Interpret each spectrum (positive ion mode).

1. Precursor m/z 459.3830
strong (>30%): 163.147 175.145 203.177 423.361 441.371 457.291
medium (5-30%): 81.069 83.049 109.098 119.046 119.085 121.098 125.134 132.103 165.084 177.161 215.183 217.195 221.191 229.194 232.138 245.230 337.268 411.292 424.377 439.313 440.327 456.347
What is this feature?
Ion C30H51O3+, likely [M+H]+ of C30H50O3; structure open. Some main peaks are unassigned, so the spectrum may be mixed. RT = 8.5 min

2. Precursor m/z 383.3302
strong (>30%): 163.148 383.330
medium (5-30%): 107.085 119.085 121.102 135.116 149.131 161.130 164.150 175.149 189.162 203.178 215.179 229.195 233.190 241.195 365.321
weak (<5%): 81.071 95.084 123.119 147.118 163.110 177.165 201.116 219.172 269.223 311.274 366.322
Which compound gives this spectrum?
Ion C27H43O+, likely [M+H]+ of C27H42O; structure open. RT = 8.5 min.
Peak formulas, by exact mass: 383.330 C27H43O+ (precursor); 241.195 C18H25+; 229.195 C17H25+; 215.179 C16H23+; 163.148 C12H19+; 149.131 C11H17+; 135.116 C10H15+; 121.102 C9H13+; 119.085 C9H11+; 107.085 C8H11+

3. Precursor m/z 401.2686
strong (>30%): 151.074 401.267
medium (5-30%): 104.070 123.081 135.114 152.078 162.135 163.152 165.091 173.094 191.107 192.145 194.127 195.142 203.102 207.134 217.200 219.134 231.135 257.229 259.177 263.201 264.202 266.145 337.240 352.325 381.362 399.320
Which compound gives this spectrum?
Ion C25H37O4+, likely [M+H]+ of C25H36O4; structure open. RT = 8.3 min.
Candidates for C25H36O4 [M+H]+, with the chance of each: 11'-carboxy-gamma-tocotrienol, CC(=CCCC1(C)CCc2cc(O)c(C)c(C)c2O1)CCC=C(C)CCC(=O)O: 38%; none of these: 62%
Peak formulas, by exact mass: 401.267 C25H37O4+ (precursor); 263.201 C17H27O2+; 191.107 C12H15O2+; 165.091 C10H13O2+; 151.074 C9H11O2+; 123.081 C8H11O+

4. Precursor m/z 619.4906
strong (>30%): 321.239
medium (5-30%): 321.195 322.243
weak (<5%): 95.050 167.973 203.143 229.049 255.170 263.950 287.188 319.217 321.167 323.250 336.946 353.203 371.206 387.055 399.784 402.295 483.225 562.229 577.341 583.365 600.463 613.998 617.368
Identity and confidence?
Best ion formula, uncertain: C36H68NaO6+. RT = 8.8 min.
Peak formulas, by exact mass: 321.239 C18H34NaO3+

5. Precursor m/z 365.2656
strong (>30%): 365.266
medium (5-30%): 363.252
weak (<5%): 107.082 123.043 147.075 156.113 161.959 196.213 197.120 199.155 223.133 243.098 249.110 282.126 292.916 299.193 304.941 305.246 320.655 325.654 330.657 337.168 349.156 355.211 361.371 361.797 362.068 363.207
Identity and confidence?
The ion is C20H38NaO4+. Another ion of the same compound would help confirm this. RT = 7.9 min

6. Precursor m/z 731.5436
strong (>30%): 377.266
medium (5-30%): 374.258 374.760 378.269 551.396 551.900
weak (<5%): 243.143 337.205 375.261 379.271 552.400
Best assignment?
Tentatively the lipid MG 18:2 (C21H38O4, [2M+Na]+). Another ion of the same compound would help confirm this. RT = 9.0 min.
Peak formulas, by exact mass: 377.266 C21H38NaO4+

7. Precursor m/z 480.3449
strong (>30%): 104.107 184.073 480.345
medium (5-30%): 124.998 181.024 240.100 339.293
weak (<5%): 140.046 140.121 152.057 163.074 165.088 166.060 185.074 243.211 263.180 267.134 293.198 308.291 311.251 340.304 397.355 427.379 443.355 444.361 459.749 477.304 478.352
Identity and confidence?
Best ion formula, uncertain: C24H51NO6P+. A better scan would help confirm this. RT = 7.8 min.
Peak formulas, by exact mass: 480.345 C24H51NO6P+ (precursor); 243.211 C18H27+; 184.073 C5H15NO4P+; 163.074 C10H11O2+; 140.046 C3H11NO3P+; 104.107 C5H14NO+

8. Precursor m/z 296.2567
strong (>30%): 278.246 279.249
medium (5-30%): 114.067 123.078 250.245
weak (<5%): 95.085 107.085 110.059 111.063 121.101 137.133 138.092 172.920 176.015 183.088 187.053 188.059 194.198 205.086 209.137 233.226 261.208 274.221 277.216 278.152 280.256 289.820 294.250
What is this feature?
The ion is C18H34NO2+. A better scan would help confirm this. RT = 8.1 min

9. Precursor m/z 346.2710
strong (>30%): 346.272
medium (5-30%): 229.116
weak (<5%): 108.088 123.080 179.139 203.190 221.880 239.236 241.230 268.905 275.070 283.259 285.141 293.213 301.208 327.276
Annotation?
The ion is C20H37NNaO2+. Another ion of the same compound would help confirm this. RT = 8.5 min

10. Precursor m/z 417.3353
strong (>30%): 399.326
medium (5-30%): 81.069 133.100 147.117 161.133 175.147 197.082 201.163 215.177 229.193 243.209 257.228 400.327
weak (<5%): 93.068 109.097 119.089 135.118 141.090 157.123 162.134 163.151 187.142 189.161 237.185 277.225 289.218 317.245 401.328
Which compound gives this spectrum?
The ion is C27H45O3+. RT = 8.1 min

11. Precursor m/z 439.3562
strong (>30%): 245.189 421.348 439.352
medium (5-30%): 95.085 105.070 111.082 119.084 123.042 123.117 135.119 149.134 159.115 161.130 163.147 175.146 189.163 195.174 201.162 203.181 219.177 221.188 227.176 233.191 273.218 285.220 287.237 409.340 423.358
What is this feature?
Fragments with one fitting formula: 163.147 C12H19+, 123.117 C9H15+, 105.070 C8H9+, 95.085 C7H11+. RT = 8.7 min

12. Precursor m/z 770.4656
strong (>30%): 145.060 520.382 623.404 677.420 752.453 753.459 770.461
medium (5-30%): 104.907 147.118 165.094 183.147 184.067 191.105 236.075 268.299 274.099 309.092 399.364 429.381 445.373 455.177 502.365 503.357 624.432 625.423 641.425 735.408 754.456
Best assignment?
Neutral losses: H2O to 752.453. Fragments with one fitting formula: 145.060 C5H9N2O3+. RT = 8.2 min

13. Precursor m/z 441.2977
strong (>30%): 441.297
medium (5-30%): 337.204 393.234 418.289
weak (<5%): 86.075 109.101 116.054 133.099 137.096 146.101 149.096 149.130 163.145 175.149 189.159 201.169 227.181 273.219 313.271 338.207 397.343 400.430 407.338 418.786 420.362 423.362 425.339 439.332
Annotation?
Fragments with one fitting formula: 149.096 C10H13O+, 137.096 C9H13O+, 109.101 C8H13+. RT = 9.0 min

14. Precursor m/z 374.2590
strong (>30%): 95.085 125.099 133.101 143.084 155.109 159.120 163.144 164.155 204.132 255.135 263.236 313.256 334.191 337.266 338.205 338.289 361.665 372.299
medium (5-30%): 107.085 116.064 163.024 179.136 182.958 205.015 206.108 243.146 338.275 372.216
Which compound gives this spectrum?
Fragments with one fitting formula: 163.144 C7H19N2O2+, 133.101 C10H13+, 107.085 C8H11+, 95.085 C7H11+. Ranked ion formulas (unconfirmed): C25H32N3+ 0.12. RT = 9.1 min

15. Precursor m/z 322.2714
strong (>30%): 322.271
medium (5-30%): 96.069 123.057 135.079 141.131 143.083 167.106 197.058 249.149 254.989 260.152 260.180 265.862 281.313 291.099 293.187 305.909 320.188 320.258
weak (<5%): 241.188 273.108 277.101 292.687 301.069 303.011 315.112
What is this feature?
The ion is C18H37NNaO2+. Another ion of the same compound would help confirm this. RT = 8.9 min

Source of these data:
Source: Mus musculus
MS platform: maXis
Preparation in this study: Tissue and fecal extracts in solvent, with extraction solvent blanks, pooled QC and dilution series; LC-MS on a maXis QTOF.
Study: CalTech murine model autism study
Tags: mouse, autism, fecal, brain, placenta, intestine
